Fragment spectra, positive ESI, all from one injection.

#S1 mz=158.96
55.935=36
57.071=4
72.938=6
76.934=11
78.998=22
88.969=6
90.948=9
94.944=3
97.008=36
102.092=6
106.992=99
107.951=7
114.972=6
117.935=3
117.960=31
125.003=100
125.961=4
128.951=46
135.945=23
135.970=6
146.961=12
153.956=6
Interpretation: Likely calcium adduct ion: CaC4H2NO2Na+. tR 277 s.

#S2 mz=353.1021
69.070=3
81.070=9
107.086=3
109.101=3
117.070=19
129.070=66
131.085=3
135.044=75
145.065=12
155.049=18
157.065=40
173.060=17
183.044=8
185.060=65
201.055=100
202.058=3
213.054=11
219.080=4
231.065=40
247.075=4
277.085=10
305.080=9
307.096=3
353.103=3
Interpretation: By mass alone: 129.070 C10H9+, 117.070 C9H9+, 81.070 C6H9+. No confident formula. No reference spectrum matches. tR 277 s.

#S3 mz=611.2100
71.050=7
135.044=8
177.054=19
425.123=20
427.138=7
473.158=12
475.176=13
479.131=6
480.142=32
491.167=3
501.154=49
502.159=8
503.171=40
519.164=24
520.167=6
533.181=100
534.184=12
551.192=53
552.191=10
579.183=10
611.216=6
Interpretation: By mass alone: 71.050 C4H7O+. No confident formula. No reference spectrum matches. tR 278 s.

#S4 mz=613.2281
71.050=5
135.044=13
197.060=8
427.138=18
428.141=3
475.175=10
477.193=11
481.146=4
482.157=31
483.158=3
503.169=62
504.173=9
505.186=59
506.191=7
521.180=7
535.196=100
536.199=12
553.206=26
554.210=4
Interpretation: By mass alone: 71.050 C4H7O+. No confident formula. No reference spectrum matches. tR 278 s.

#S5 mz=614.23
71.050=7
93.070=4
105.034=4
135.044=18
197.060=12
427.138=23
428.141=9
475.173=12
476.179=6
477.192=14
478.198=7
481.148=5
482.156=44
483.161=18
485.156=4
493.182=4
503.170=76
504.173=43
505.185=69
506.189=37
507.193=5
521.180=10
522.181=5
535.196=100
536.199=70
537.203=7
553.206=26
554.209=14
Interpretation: By mass alone: 71.050 C4H7O+. No confident formula. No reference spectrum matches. tR 278 s.

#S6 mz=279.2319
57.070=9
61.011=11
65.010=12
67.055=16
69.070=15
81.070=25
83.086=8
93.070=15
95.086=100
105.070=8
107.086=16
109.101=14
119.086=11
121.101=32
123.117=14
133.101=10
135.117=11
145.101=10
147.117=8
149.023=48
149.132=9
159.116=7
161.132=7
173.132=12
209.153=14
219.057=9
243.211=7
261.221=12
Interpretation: By mass alone: 161.132 C12H17+, 149.132 C11H17+, 119.086 C9H11+, 109.101 C8H13+, 107.086 C8H11+, 105.070 C8H9+, 95.086 C7H11+, 93.070 C7H9+, 83.086 C6H11+, 81.070 C6H9+, 69.070 C5H9+, 67.055 C5H7+, 57.070 C4H9+. No confident formula. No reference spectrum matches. tR 278 s.

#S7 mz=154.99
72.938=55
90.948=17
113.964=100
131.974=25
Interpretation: Likely inorganic or metal-containing ion. tR 278 s.

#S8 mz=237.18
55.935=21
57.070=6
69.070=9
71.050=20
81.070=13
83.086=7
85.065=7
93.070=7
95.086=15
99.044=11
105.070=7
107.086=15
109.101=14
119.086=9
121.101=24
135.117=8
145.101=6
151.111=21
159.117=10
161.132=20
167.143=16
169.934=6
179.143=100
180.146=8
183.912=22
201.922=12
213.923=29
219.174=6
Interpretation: By mass alone: 57.070 C4H9+. No confident formula. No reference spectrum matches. tR 279 s.

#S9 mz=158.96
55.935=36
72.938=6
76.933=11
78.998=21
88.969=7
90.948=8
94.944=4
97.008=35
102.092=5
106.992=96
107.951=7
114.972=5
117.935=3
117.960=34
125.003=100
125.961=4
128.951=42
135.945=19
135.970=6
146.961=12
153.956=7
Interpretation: Likely calcium adduct ion: CaC4H2NO2Na+. tR 280 s.

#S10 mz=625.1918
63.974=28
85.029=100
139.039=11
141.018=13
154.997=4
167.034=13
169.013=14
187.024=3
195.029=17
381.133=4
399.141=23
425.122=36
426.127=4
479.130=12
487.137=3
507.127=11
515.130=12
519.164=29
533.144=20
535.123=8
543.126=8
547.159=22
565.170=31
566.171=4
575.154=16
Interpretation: By mass alone: 85.029 C4H5O2+. No confident formula. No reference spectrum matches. tR 280 s.

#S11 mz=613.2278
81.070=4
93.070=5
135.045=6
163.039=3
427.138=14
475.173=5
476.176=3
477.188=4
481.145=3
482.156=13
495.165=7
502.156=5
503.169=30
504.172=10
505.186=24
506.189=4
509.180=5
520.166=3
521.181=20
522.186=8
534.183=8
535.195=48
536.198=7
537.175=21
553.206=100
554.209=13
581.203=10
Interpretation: By mass alone: 93.070 C7H9+. No confident formula. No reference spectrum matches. tR 281 s.

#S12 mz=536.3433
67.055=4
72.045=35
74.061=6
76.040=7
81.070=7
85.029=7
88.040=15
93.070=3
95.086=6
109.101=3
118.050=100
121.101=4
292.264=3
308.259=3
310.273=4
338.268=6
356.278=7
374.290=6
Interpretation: By mass alone: 118.050 C4H8NO3+, 95.086 C7H11+, 88.040 C3H6NO2+, 85.029 C4H5O2+, 81.070 C6H9+, 76.040 C2H6NO2+, 74.061 C3H8NO+, 72.045 C3H6NO+. No confident formula. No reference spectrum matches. tR 282 s.

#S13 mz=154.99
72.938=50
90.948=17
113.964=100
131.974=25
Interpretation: Likely inorganic or metal-containing ion. tR 282 s.

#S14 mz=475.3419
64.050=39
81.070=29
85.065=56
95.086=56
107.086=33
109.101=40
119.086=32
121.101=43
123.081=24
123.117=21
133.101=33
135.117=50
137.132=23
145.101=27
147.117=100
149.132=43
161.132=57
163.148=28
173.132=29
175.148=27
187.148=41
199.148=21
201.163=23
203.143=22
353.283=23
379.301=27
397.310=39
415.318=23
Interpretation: By mass alone: 173.132 C13H17+, 163.148 C12H19+, 161.132 C12H17+, 149.132 C11H17+, 137.132 C10H17+, 123.081 C8H11O+, 119.086 C9H11+, 109.101 C8H13+, 107.086 C8H11+, 95.086 C7H11+, 85.065 C5H9O+, 81.070 C6H9+. No confident formula. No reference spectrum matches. tR 283 s.

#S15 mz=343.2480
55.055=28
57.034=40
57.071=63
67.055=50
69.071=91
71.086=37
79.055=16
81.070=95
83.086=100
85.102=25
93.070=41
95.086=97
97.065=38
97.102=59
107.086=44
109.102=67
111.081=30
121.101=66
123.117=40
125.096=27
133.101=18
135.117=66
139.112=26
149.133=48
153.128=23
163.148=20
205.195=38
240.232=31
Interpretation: By mass alone: 163.148 C12H19+, 149.133 C11H17+, 111.081 C7H11O+, 109.102 C8H13+, 107.086 C8H11+, 97.102 C7H13+, 97.065 C6H9O+, 95.086 C7H11+, 93.070 C7H9+, 85.102 C6H13+, 83.086 C6H11+, 81.070 C6H9+, 79.055 C6H7+, 71.086 C5H11+, 69.071 C5H9+, 67.055 C5H7+, 57.071 C4H9+, 57.034 C3H5O+, 55.055 C4H7+. No confident formula. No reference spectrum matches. tR 284 s.

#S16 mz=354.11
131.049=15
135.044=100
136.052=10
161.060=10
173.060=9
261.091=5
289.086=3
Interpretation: No confident formula. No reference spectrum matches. tR 285 s.

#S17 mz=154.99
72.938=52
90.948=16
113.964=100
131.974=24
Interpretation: Likely inorganic or metal-containing ion. tR 285 s.

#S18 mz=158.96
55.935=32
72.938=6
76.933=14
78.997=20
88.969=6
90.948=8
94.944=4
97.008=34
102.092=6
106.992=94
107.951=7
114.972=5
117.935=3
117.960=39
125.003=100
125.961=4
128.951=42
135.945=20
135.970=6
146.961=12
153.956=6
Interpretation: Likely calcium adduct ion: CaC4H2NO2Na+. tR 286 s.

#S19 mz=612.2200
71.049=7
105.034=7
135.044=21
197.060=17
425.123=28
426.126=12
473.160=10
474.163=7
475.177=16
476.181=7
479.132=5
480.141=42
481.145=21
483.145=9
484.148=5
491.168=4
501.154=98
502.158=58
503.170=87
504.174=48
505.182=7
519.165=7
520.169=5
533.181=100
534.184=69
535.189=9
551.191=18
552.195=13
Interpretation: No confident formula. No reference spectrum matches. tR 287 s.

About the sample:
Species: Euphorbiaceae
MS platform: Q-Exactive Plus
Preparation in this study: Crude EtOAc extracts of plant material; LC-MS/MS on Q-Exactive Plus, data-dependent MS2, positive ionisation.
Setting: New Caledonia
Method: Q-Exactive Plus, ddMS2, positive mode
Material: plant crude extract
Extract: ethyl acetate
Study: New Caledonian Euphorbiaceae part2
